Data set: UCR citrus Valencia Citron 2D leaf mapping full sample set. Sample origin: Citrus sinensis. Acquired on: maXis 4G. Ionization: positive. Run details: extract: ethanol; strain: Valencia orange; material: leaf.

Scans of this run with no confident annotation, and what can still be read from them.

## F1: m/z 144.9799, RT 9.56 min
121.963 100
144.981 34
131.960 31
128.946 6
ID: Reads as inorganic or metal-containing ion. A better scan would help confirm this. Confidence 0.78.

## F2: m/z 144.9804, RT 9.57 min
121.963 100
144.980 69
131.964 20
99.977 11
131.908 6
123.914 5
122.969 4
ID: Reads as inorganic or metal-containing ion. Confidence 0.80.

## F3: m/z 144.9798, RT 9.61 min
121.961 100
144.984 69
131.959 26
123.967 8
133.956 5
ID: Reads as inorganic or metal-containing ion. A better scan would help confirm this. Confidence 0.70.

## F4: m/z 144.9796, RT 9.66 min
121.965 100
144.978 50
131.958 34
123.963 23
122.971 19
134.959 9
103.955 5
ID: Reads as inorganic or metal-containing ion. A better scan would help confirm this. Confidence 0.68.

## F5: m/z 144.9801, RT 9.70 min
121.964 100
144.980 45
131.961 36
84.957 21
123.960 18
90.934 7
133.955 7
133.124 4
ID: Best ion formula, uncertain: C2H7ClO3P+. A better scan would help confirm this. Much of the strong signal is not assigned to this ion.

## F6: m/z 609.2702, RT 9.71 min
609.271 100 C35H37N4O6+ precursor
591.260 7 C35H35N4O5+ loss of H2O
550.257 7
559.237 6 C34H31N4O4+ loss of CH6O2
476.231 6 C31H30N3O2+
531.238 5 C33H31N4O3+ loss of C2H6O3
560.227 5
477.218 5 C31H29N2O3+
532.236 4
475.205 4
433.208 3
461.191 3 C28H29O6+
592.265 3
486.202 3
493.223 3 C30H29N4O3+
577.246 3 C34H33N4O5+ loss of CH4O
462.202 2
503.247 2
549.247 2 C33H33N4O4+ loss of C2H4O2
490.230 2 C28H32N3O5+
460.185 2
593.255 2
417.207 2
419.201 2 C30H27O2+
478.240 2 C32H32NO3+
485.233 2
488.221 2 C33H30NO3+
515.248 2 C31H35N2O5+ loss of C4H2N2O
ID: Best ion formula, uncertain: C35H37N4O6+. Class: Tetrapyrroles and derivatives. Confidence 0.79.

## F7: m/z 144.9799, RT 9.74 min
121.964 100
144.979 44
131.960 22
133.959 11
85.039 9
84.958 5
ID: Reads as inorganic or metal-containing ion. A better scan would help confirm this. Confidence 0.65.

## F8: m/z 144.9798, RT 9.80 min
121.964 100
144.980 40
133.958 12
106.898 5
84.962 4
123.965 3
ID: Reads as inorganic or metal-containing ion. A better scan would help confirm this. Confidence 0.70.
